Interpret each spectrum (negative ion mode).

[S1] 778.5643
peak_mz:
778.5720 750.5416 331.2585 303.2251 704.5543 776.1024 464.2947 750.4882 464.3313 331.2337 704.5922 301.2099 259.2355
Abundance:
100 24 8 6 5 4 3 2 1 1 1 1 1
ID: Ion C45H81NO7P-, likely [M-H]- of C45H82NO7P; structure open. This scan alone may not settle the call. Confidence 0.86. Observed at 2.2 min. CE 30.
Assigned peaks: 778.5720: precursor; 750.5416: C43H77NO7P- (loss of C2H4); 464.2947: C26H43NO4P-

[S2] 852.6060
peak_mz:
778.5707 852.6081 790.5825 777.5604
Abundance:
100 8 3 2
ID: Probably PC O-38:5, C46H84NO7P, as [M+CH3COO]-. Confidence 0.78. Observed at 2.2 min. CE 30.
Assigned peaks: 852.6081: precursor; 778.5707: C45H81NO7P- (loss of C3H6O2)

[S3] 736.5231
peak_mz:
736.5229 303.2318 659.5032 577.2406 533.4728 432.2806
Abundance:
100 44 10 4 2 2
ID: Ion C42H75NO7P-, likely [M-H]- of C42H76NO7P; structure open. Likely class: Glycerophospholipids. Confidence 0.82. Observed at 2.2 min. CE 30.
Assigned peaks: 736.5229: precursor; 659.5032: C37H72O7P- (loss of C5H3N); 303.2318: C20H31O2-

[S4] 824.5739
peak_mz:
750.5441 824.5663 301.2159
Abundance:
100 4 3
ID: Tentative composition C46H83NO9P-. Likely class: Glycerophospholipids. This scan alone may not settle the call. Confidence 0.81. Observed at 2.2 min. CE 30.

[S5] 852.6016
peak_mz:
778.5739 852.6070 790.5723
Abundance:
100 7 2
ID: Probably PC O-38:6, C46H82NO7P, as [M+CH3COO]-. What was isolated is the M+2 isotope of that ion. Confidence 0.75. Observed at 2.2 min. CE 30.

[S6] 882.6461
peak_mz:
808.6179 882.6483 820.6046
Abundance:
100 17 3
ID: Ion C50H93NO9P-, likely [M+CH3COO]- of C48H90NO7P; structure open. Confidence 0.82. Observed at 2.2 min. CE 30.
Assigned peaks: 882.6483: precursor; 808.6179: C47H87NO7P- (loss of C3H6O2)

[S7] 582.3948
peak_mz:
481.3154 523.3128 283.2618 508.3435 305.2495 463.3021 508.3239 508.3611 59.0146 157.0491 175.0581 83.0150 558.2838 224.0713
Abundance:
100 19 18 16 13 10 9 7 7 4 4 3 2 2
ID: Fragments with one fitting formula: 59.0146 C2H3O2-. Candidate ion formulas, none certain: C32H56NO8- 0.33. Observed at 2.2 min. CE 30.

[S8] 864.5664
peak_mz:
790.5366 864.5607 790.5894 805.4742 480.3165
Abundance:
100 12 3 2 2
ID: Probably PC 38:6, C46H80NO8P, as [M+CH3COO]-. This scan alone may not settle the call. Confidence 0.78. Observed at 2.2 min. CE 30.
Assigned peaks: 790.5366: C45H77NO8P- (loss of C3H6O2)

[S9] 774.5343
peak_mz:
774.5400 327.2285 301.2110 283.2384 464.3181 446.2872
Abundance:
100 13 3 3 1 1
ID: Ion C45H77NO7P-, likely [M-H]- of C45H78NO7P; structure open. Confidence 0.82. Observed at 2.2 min. CE 30.
Assigned peaks: 774.5400: precursor; 327.2285: C15H36O5P-

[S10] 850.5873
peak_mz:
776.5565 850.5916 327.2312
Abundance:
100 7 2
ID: Probably PC O-38:6, C46H82NO7P, as [M+CH3COO]-. Confidence 0.88. Observed at 2.2 min. CE 30.
Assigned peaks: 850.5916: precursor; 776.5565: C45H79NO7P- (loss of C3H6O2)

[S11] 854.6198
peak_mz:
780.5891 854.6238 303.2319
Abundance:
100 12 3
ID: Ion C48H89NO9P-, likely [M+CH3COO]- of C46H86NO7P; structure open. Likely class: Glycerophospholipids. Confidence 0.84. Observed at 2.2 min. CE 30.
Assigned peaks: 854.6238: precursor; 780.5891: C45H83NO7P- (loss of C3H6O2)

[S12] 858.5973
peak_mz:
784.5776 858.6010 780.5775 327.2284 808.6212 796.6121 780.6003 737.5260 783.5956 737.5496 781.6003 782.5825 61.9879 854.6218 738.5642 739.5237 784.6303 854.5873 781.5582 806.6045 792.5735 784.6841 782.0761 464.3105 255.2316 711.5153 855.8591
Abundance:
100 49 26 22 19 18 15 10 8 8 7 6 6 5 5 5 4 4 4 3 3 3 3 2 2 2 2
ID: Tentative composition C50H85NO8P-. This ion alone may not settle the call. Confidence 0.55. Observed at 2.2 min. CE 30.
Assigned peaks: 858.6010: precursor; 782.5825: C48H81NO5P- (loss of C2H4O3); 780.6003: C49H83NO4P- (loss of CH2O4); 737.5496: C43H78O7P-; 737.5260: C46H74O5P-; 327.2284: C15H36O5P-

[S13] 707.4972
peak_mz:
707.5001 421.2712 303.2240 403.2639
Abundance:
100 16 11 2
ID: A weak lead: PA O-38:5, C41H73O7P, [M-H]-. Confidence 0.56. Observed at 2.2 min. CE 30.
Assigned peaks: 707.5001: precursor; 421.2712: C21H42O6P-; 403.2639: C21H40O5P-

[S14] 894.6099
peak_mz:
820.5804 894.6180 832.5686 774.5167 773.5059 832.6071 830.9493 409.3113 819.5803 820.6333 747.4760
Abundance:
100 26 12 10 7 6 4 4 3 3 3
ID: Probably PC 40:6, C48H84NO8P, as [M+CH3COO]-. What was isolated is the M+2 isotope of that ion. Confidence 0.73. Observed at 2.2 min. CE 30.

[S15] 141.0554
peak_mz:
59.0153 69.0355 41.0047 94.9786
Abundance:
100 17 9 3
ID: Ion formula C7H9O3-; adduct and structure open. This ion alone may not settle the call. Observed at 2.2 min. CE 30.

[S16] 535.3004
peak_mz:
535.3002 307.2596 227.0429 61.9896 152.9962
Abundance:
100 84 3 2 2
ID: Tentative composition C26H48O9P-. This scan alone may not settle the call. Observed at 2.2 min. CE 30.

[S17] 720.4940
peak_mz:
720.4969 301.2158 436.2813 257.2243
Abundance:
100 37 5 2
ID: A weak lead: PE O-36:6, C41H72NO7P, [M-H]-. Confidence 0.51. Observed at 2.3 min. CE 30.
Assigned peaks: 720.4969: precursor; 436.2813: C21H43NO6P-; 301.2158: C20H29O2-

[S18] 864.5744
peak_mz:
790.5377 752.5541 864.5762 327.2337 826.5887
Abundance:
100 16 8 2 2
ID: Probably PC 38:6, C46H80NO8P, as [M+CH3COO]-. Confidence 0.72. Observed at 2.3 min. CE 30.
Assigned peaks: 864.5762: precursor; 790.5377: C45H77NO8P- (loss of C3H6O2); 752.5541: C43H79NO7P-

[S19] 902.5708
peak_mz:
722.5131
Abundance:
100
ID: Tentative composition C47H85NO13P-. This scan alone may not settle the call. Confidence 0.81. Observed at 2.3 min. CE 30.
Assigned peaks: 722.5131: C41H73NO7P-

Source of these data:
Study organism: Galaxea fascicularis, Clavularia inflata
Mass spectrometer: ABI Sciex 6600 TripleTOF
Material: whole coral holobiont
Time: 72 h
Method: HILIC, negative mode
Treatment: heat stress (33 °C)
Sample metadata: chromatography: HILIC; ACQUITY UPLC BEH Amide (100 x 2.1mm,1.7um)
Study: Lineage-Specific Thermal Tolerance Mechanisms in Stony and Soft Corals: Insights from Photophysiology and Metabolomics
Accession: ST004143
